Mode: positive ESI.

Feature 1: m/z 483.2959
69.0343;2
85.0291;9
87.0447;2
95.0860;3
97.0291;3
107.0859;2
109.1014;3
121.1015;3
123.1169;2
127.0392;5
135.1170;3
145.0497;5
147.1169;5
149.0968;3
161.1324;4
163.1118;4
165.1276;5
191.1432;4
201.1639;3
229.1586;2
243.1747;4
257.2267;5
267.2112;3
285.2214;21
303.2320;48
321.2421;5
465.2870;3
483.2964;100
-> Ion C26H43O8+, likely [M+H]+ of C26H42O8; structure open. Elutes at 4.7 min.
Annotated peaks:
  m/z 483.2964 precursor
  m/z 465.2870 C26H41O7+
  m/z 321.2421 C20H33O3+
  m/z 303.2320 C20H31O2+
  m/z 285.2214 C20H29O+
  m/z 257.2267 C19H29+
  m/z 243.1747 C17H23O+
  m/z 229.1586 C16H21O+
  m/z 201.1639 C15H21+
  m/z 191.1432 C13H19O+
  m/z 165.1276 C11H17O+
  m/z 163.1118 C11H15O+
  m/z 161.1324 C12H17+
  m/z 149.0968 C10H13O+
  m/z 147.1169 C11H15+
  m/z 145.0497 C6H9O4+
  m/z 135.1170 C10H15+
  m/z 127.0392 C6H7O3+
  m/z 123.1169 C9H15+
  m/z 121.1015 C9H13+
  m/z 109.1014 C8H13+
  m/z 107.0859 C8H11+
  m/z 97.0291 C5H5O2+
  m/z 95.0860 C7H11+
  m/z 87.0447 C4H7O2+
  m/z 85.0291 C4H5O2+
  m/z 69.0343 C4H5O+

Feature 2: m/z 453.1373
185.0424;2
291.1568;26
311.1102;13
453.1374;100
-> Ion C19H26NaO11+, likely [M+Na]+ of C19H26O11; structure open. A better scan would help confirm this. Elutes at 4.7 min.
Annotated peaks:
  m/z 453.1374 precursor
  m/z 311.1102 C13H20NaO7+
  m/z 291.1568 C15H24NaO4+
  m/z 185.0424 C6H10NaO5+

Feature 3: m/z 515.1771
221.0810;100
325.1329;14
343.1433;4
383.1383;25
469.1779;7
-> Ranked ion formulas (unconfirmed): C24H27N4O9+ (79% of fragment height). Elutes at 4.7 min.

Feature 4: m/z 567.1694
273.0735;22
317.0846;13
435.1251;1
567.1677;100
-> Ion C24H32NaO14+, likely [M+Na]+ of C24H32O14; structure open. Elutes at 4.7 min.
Annotated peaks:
  m/z 567.1677 precursor
  m/z 435.1251 C19H24NaO10+
  m/z 317.0846 C11H18NaO9+
  m/z 273.0735 C13H14NaO5+

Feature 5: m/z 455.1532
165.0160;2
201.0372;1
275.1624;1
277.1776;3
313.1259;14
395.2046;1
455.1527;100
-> Ranked ion formulas (unconfirmed): C19H28NaO11+ (92% of fragment height). If right, neutral C19H28O11, [M+Na]+. Assuming C19H28NaO11+: assigned ions: 313.1259 C13H22NaO7+, 277.1776 C15H26NaO3+, 275.1624 C15H24NaO3+, 201.0372 C6H10NaO6+, 165.0160 C6H6NaO4+. Elutes at 4.7 min.

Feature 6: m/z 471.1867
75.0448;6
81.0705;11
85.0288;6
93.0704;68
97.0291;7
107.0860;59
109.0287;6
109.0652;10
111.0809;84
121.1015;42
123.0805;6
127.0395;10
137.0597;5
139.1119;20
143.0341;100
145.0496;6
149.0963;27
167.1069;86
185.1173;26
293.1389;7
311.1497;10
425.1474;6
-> Ion C22H31O11+, likely [M+H]+ of C22H30O11; structure open. Class: Saccharolipids. Elutes at 4.7 min.
Annotated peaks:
  m/z 311.1497 C16H23O6+
  m/z 293.1389 C16H21O5+
  m/z 185.1173 C10H17O3+
  m/z 167.1069 C10H15O2+
  m/z 149.0963 C10H13O+
  m/z 145.0496 C6H9O4+
  m/z 143.0341 C6H7O4+
  m/z 139.1119 C9H15O+
  m/z 137.0597 C8H9O2+
  m/z 127.0395 C6H7O3+
  m/z 123.0805 C8H11O+
  m/z 121.1015 C9H13+
  m/z 111.0809 C7H11O+
  m/z 109.0652 C7H9O+
  m/z 109.0287 C6H5O2+
  m/z 107.0860 C8H11+
  m/z 97.0291 C5H5O2+
  m/z 93.0704 C7H9+
  m/z 85.0288 C4H5O2+
  m/z 81.0705 C6H9+
  m/z 75.0448 C3H7O2+
Possible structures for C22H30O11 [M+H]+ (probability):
  C=CC(C)(O)CCC=C(C)C(=O)OCC1OC(Oc2c(CO)occc2=O)C(O)C(O)C1O (in silico), p=0.06
  CC(C)(O)C1CC=C(C(=O)OCC2OC(Oc3c(CO)occc3=O)C(O)C(O)C2O)CC1 (in silico), p=0.05
  not listed, p=0.89

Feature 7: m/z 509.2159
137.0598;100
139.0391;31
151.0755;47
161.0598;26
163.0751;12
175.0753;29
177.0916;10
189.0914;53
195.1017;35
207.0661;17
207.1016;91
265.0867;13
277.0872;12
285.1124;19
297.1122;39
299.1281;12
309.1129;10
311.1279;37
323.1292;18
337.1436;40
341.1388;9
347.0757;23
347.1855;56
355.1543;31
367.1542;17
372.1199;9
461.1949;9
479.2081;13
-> Ion C29H33O8+, likely [M+H]+ of C29H32O8; structure open. Elutes at 4.8 min.
Annotated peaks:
  m/z 479.2081 C28H31O7+
  m/z 461.1949 C28H29O6+
  m/z 367.1542 C22H23O5+
  m/z 355.1543 C21H23O5+
  m/z 347.1855 C20H27O5+
  m/z 347.0757 C17H15O8+
  m/z 341.1388 C20H21O5+
  m/z 337.1436 C21H21O4+
  m/z 323.1292 C20H19O4+
  m/z 311.1279 C19H19O4+
  m/z 309.1129 C19H17O4+
  m/z 299.1281 C18H19O4+
  m/z 297.1122 C18H17O4+
  m/z 285.1124 C17H17O4+
  m/z 277.0872 C18H13O3+
  m/z 265.0867 C17H13O3+
  m/z 207.1016 C12H15O3+
  m/z 207.0661 C11H11O4+
  m/z 195.1017 C11H15O3+
  m/z 189.0914 C12H13O2+
  m/z 177.0916 C11H13O2+
  m/z 175.0753 C11H11O2+
  m/z 163.0751 C10H11O2+
  m/z 161.0598 C10H9O2+
  m/z 151.0755 C9H11O2+
  m/z 139.0391 C7H7O3+
  m/z 137.0598 C8H9O2+

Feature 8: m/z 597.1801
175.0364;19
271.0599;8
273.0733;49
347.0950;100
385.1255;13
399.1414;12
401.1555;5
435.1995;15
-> Best ion formula, uncertain: C25H34NaO15+. Elutes at 4.8 min.
Annotated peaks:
  m/z 435.1995 C21H32NaO8+
  m/z 399.1414 C20H24NaO7+
  m/z 385.1255 C19H22NaO7+
  m/z 347.0950 C12H20NaO10+
  m/z 273.0733 C13H14NaO5+
  m/z 271.0599 C15H11O5+
  m/z 175.0364 C8H8NaO3+

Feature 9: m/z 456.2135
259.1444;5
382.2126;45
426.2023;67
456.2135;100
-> The ion is C24H30N3O6+. A better scan would help confirm this. Elutes at 4.8 min.
Annotated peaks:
  m/z 456.2135 precursor
  m/z 426.2023 C23H28N3O5+
  m/z 382.2126 C22H28N3O3+
  m/z 259.1444 C15H19N2O2+

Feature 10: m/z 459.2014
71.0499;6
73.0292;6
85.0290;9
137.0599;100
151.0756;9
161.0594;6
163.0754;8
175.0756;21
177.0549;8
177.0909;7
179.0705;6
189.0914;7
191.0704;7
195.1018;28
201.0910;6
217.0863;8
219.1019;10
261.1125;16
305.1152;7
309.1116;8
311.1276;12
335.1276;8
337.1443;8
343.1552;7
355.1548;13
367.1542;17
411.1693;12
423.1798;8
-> Best ion formula, uncertain: C25H31O8+. Elutes at 4.9 min.
Annotated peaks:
  m/z 423.1798 C25H27O6+
  m/z 367.1542 C22H23O5+
  m/z 355.1548 C21H23O5+
  m/z 343.1552 C20H23O5+
  m/z 337.1443 C21H21O4+
  m/z 311.1276 C19H19O4+
  m/z 309.1116 C19H17O4+
  m/z 261.1125 C15H17O4+
  m/z 219.1019 C13H15O3+
  m/z 217.0863 C13H13O3+
  m/z 201.0910 C13H13O2+
  m/z 195.1018 C11H15O3+
  m/z 191.0704 C11H11O3+
  m/z 189.0914 C12H13O2+
  m/z 179.0705 C10H11O3+
  m/z 177.0909 C11H13O2+
  m/z 177.0549 C10H9O3+
  m/z 175.0756 C11H11O2+
  m/z 163.0754 C10H11O2+
  m/z 161.0594 C10H9O2+
  m/z 151.0756 C9H11O2+
  m/z 137.0599 C8H9O2+
  m/z 85.0290 C4H5O2+
  m/z 73.0292 C3H5O2+
  m/z 71.0499 C4H7O+

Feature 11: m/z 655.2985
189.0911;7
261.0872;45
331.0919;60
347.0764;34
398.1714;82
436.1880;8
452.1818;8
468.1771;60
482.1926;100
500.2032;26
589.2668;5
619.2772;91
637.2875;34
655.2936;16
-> Best ion formula, uncertain: C32H47O14+. A better scan would help confirm this. Some main peaks are unassigned, so the spectrum may be mixed. Elutes at 4.9 min.

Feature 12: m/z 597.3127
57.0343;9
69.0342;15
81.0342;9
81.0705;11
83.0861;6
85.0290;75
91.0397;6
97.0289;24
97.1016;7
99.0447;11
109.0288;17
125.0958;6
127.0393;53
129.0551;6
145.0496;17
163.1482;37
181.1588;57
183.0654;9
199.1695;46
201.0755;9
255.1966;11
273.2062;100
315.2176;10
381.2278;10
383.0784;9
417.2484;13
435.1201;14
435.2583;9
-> Best ion formula, uncertain: C27H49O14+. Elutes at 4.9 min.
Annotated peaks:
  m/z 435.2583 C21H39O9+
  m/z 417.2484 C21H37O8+
  m/z 315.2176 C17H31O5+
  m/z 273.2062 C15H29O4+
  m/z 255.1966 C15H27O3+
  m/z 201.0755 C9H13O5+
  m/z 199.1695 C12H23O2+
  m/z 183.0654 C9H11O4+
  m/z 181.1588 C12H21O+
  m/z 163.1482 C12H19+
  m/z 145.0496 C6H9O4+
  m/z 129.0551 C6H9O3+
  m/z 127.0393 C6H7O3+
  m/z 125.0958 C8H13O+
  m/z 109.0288 C6H5O2+
  m/z 99.0447 C5H7O2+
  m/z 97.1016 C7H13+
  m/z 97.0289 C5H5O2+
  m/z 91.0397 C3H7O3+
  m/z 85.0290 C4H5O2+
  m/z 83.0861 C6H11+
  m/z 81.0705 C6H9+
  m/z 81.0342 C5H5O+
  m/z 69.0342 C4H5O+
  m/z 57.0343 C3H5O+

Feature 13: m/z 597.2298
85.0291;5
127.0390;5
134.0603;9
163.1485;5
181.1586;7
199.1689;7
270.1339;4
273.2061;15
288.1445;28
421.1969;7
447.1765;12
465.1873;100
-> Best ion formula, uncertain: C30H38NaO11+. Elutes at 5.0 min.
Annotated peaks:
  m/z 465.1873 C25H30NaO7+
  m/z 447.1765 C25H28NaO6+
  m/z 273.2061 C15H29O4+
  m/z 199.1689 C12H23O2+
  m/z 181.1586 C12H21O+
  m/z 163.1485 C12H19+
  m/z 127.0390 C6H7O3+
  m/z 85.0291 C4H5O2+

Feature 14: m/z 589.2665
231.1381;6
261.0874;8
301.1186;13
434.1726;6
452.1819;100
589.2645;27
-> Ion C32H37N4O7+, likely [M+H]+ of C32H36N4O7; structure open. Elutes at 5.0 min.
Annotated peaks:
  m/z 589.2645 precursor
  m/z 452.1819 C24H26N3O6+
  m/z 434.1726 C24H24N3O5+
  m/z 301.1186 C16H17N2O4+
  m/z 261.0874 C13H13N2O4+
  m/z 231.1381 C15H19O2+

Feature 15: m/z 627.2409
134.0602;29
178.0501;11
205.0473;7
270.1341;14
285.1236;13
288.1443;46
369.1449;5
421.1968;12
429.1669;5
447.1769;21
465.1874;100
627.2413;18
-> Ion C28H39N2O14+, likely [M+H]+ of C28H38N2O14; structure open. Elutes at 5.0 min.
Annotated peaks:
  m/z 627.2413 precursor
  m/z 465.1874 C22H29N2O9+
  m/z 447.1769 C22H27N2O8+
  m/z 429.1669 C22H25N2O7+
  m/z 421.1968 C21H29N2O7+
  m/z 369.1449 C20H21N2O5+
  m/z 288.1443 C13H22NO6+
  m/z 285.1236 C16H17N2O3+
  m/z 270.1341 C13H20NO5+
  m/z 178.0501 C9H8NO3+
  m/z 134.0602 C8H8NO+

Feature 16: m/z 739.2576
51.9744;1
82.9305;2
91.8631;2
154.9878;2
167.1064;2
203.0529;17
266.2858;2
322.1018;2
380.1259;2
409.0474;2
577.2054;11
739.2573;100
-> Best ion formula, uncertain: C36H44NaO15+. Elutes at 5.0 min.
Annotated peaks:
  m/z 739.2573 precursor
  m/z 577.2054 C30H34NaO10+
  m/z 380.1259 C22H20O6+•
  m/z 322.1018 C14H19NaO7+•
  m/z 203.0529 C6H12NaO6+
  m/z 167.1064 C10H15O2+

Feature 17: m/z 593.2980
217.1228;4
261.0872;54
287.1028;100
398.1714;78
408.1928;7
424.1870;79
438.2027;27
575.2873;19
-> Best ion formula, uncertain: C32H41N4O7+. Elutes at 5.0 min.
Annotated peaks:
  m/z 575.2873 C32H39N4O6+
  m/z 438.2027 C24H28N3O5+
  m/z 424.1870 C23H26N3O5+
  m/z 408.1928 C23H26N3O4+
  m/z 398.1714 C21H24N3O5+
  m/z 287.1028 C15H15N2O4+
  m/z 261.0872 C13H13N2O4+
  m/z 217.1228 C14H17O2+

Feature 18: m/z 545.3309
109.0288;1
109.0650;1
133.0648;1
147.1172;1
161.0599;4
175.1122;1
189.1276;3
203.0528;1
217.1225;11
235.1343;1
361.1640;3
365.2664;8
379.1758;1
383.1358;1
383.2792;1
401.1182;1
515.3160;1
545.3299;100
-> Ranked ion formulas (unconfirmed): C27H46N4NaO6+ (88% of fragment height). Precursor loses C6H12O6 to 365.2664. By mass alone: 147.1172 C11H15+, 109.0650 C7H9O+, 109.0288 C6H5O2+. Elutes at 5.1 min.

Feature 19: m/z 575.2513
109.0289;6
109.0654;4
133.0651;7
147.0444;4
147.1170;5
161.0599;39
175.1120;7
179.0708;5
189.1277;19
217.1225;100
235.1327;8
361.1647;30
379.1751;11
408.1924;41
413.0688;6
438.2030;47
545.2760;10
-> Best ion formula, uncertain: C30H39O11+. Elutes at 5.1 min.
Annotated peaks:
  m/z 438.2030 C26H30O6+•
  m/z 408.1924 C25H28O5+•
  m/z 379.1751 C20H27O7+
  m/z 361.1647 C20H25O6+
  m/z 235.1327 C14H19O3+
  m/z 217.1225 C14H17O2+
  m/z 189.1277 C13H17O+
  m/z 179.0708 C10H11O3+
  m/z 175.1120 C12H15O+
  m/z 161.0599 C10H9O2+
  m/z 147.1170 C11H15+
  m/z 147.0444 C9H7O2+
  m/z 133.0651 C9H9O+
  m/z 109.0654 C7H9O+
  m/z 109.0289 C6H5O2+

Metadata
Sample origin: Juniperus horizontalis
Instrument: Orbitrap Fusion
Setting: botanical garden, adult live plants
Material: leaf
Title: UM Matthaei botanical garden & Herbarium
